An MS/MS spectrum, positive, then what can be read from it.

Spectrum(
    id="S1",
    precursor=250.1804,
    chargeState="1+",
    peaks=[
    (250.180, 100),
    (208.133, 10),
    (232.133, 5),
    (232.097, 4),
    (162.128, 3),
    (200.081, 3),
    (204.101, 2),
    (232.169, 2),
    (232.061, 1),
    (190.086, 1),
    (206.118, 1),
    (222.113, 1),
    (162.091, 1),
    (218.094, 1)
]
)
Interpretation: The ion is C15H24NO2+. It comes off at 3.3 min.

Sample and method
Source given for the study: environmental samples
MS platform: Q Exactive
Preparation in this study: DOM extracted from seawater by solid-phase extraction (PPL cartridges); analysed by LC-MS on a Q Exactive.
Sample metadata: setting: coral reef; method: Q Exactive LC-MS; extract: solid-phase extraction (PPL); material: coral reef seawater dissolved organic matter
Data set: DOM - Curacao Coral Reef
